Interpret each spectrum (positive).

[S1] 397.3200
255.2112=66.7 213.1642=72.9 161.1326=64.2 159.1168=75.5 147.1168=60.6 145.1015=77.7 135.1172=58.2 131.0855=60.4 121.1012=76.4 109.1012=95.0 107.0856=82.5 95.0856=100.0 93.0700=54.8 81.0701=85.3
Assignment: Small ions: 161.1326 C12H17+, 159.1168 C12H15+, 147.1168 C11H15+, 145.1015 C11H13+, 135.1172 C10H15+, 131.0855 C10H11+, 121.1012 C9H13+, 109.1012 C8H13+, 107.0856 C8H11+, 95.0856 C7H11+, 93.0700 C7H9+, 81.0701 C6H9+. Tentative formulas, best first: C26H41N2O+ (96% of fragment height). It comes off at 4.0 min.

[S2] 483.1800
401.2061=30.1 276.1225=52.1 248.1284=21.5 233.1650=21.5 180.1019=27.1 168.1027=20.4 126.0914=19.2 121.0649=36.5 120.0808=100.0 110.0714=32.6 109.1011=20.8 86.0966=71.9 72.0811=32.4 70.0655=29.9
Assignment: Small ions: 120.0808 C8H10N+, 109.1011 C8H13+, 86.0966 C5H12N+, 72.0811 C4H10N+, 70.0655 C4H8N+. Often a marker: 120.0808 (phenylalanine immonium), 86.0966 (leucine or isoleucine immonium), 70.0655 (proline immonium); isomers are possible. It comes off at 2.9 min.

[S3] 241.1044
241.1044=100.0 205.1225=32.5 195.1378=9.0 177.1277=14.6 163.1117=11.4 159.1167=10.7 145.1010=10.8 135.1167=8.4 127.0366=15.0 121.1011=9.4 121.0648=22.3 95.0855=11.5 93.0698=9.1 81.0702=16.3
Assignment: Ion formula probably C10H18NaO5+. This ion alone may not settle the call. It comes off at 2.8 min.

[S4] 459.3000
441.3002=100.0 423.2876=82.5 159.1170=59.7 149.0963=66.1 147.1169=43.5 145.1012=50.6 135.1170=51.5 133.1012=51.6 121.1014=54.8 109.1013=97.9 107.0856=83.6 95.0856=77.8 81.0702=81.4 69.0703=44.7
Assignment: Small ions: 159.1170 C12H15+, 147.1169 C11H15+, 145.1012 C11H13+, 135.1170 C10H15+, 133.1012 C10H13+, 121.1014 C9H13+, 109.1013 C8H13+, 107.0856 C8H11+, 95.0856 C7H11+, 81.0702 C6H9+, 69.0703 C5H9+. It comes off at 4.3 min.

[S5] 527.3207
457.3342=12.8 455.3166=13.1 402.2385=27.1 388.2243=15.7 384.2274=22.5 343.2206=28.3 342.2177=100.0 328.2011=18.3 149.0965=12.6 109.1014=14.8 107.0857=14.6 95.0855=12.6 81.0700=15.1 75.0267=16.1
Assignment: Small ions: 149.0965 C10H13O+, 109.1014 C8H13+, 107.0857 C8H11+, 95.0855 C7H11+, 81.0700 C6H9+. It comes off at 4.1 min.

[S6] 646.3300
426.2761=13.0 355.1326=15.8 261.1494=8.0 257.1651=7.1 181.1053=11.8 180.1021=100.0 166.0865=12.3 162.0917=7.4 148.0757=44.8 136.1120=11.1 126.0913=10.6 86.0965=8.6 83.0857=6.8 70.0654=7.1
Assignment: Small ions: 136.1120 C9H14N+, 86.0965 C5H12N+, 83.0857 C6H11+, 70.0654 C4H8N+. It comes off at 3.7 min.

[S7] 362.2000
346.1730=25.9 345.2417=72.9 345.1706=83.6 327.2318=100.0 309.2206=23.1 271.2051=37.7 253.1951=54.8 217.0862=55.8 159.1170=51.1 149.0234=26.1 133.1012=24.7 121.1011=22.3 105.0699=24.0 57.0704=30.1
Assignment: Small ions: 159.1170 C12H15+, 133.1012 C10H13+, 121.1011 C9H13+, 105.0699 C8H9+, 57.0704 C4H9+. It comes off at 4.0 min.

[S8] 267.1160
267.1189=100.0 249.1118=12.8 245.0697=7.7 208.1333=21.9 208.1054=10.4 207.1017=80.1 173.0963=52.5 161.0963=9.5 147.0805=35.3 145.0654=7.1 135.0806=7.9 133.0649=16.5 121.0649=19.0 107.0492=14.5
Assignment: Not annotated. It comes off at 2.7 min.

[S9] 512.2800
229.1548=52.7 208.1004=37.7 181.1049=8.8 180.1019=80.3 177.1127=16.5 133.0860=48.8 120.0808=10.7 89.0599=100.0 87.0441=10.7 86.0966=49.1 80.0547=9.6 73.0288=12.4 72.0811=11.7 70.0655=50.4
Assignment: Small ions: 120.0808 C8H10N+, 89.0599 C4H9O2+, 87.0441 C4H7O2+, 86.0966 C5H12N+, 73.0288 C3H5O2+, 72.0811 C4H10N+, 70.0655 C4H8N+. Often a marker: 89.0599 (polyethylene glycol unit), 86.0966 (leucine or isoleucine immonium), 70.0655 (proline immonium); isomers are possible. It comes off at 3.0 min.

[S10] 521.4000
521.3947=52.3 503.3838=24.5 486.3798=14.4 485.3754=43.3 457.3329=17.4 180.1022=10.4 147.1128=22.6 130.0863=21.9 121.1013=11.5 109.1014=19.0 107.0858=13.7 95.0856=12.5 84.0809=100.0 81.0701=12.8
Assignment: Small ions: 147.1128 C6H15N2O2+, 121.1013 C9H13+, 109.1014 C8H13+, 107.0858 C8H11+, 95.0856 C7H11+, 84.0809 C5H10N+, 81.0701 C6H9+. Often a marker: 84.0809 (lysine or pipecolate immonium); isomers are possible. It comes off at 3.9 min.

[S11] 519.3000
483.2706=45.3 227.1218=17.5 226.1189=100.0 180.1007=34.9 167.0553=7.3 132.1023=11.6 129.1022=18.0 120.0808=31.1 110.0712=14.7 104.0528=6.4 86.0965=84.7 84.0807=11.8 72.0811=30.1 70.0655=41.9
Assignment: Small ions: 132.1023 C6H14NO2+, 120.0808 C8H10N+, 86.0965 C5H12N+, 84.0807 C5H10N+, 72.0811 C4H10N+, 70.0655 C4H8N+. Often a marker: 120.0808 (phenylalanine immonium), 86.0965 (leucine or isoleucine immonium), 70.0655 (proline immonium); isomers are possible. It comes off at 3.0 min.

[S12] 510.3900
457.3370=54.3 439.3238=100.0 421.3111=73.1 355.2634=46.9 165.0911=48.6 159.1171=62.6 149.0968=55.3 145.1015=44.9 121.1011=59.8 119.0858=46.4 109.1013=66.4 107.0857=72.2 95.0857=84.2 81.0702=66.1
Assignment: Small ions: 159.1171 C12H15+, 149.0968 C10H13O+, 145.1015 C11H13+, 121.1011 C9H13+, 119.0858 C9H11+, 109.1013 C8H13+, 107.0857 C8H11+, 95.0857 C7H11+, 81.0702 C6H9+. Tentative formulas, best first: C26H57NO6P+ (90% of fragment height). It comes off at 4.3 min.

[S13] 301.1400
283.1303=28.4[C16H20NaO3+] 256.2139=25.8 255.2107=100.0 199.1482=24.9[C15H19+] 193.1223=31.0[C12H17O2+] 173.1325=21.0[C13H17+] 147.1169=70.8[C11H15+] 133.1012=29.4[C10H13+] 123.1168=26.4[C9H15+] 121.1013=24.3[C9H13+] 109.1013=31.7[C8H13+] 107.0855=15.6[C8H11+] 95.0856=16.1[C7H11+] 81.0701=16.1[C6H9+]
Assignment: Likely formula C16H22O4 ([M+Na]+, ion C16H22NaO4+). It comes off at 4.0 min.

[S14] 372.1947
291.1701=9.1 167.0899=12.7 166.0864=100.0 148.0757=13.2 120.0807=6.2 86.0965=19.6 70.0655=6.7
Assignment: Small ions: 120.0807 C8H10N+, 86.0965 C5H12N+, 70.0655 C4H8N+. Often a marker: 86.0965 (leucine or isoleucine immonium); isomers are possible. Tentative formulas, best first: C17H30N3O4S+ (98% of fragment height). It comes off at 2.5 min.

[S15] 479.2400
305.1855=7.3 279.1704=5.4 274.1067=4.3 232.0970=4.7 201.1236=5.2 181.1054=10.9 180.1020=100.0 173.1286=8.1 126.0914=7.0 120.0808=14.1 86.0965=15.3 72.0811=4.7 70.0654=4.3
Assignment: Small ions: 120.0808 C8H10N+, 86.0965 C5H12N+. Often a marker: 86.0965 (leucine or isoleucine immonium); isomers are possible. It comes off at 2.9 min.

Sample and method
Species: Rattus norvegicus
Mass spectrometer: Q Exactive
Preparation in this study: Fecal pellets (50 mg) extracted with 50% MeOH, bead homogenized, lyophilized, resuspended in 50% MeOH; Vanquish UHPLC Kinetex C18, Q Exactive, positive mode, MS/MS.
Material: feces
Title: ONR RatStudy
Keywords: Sleep Deprivation
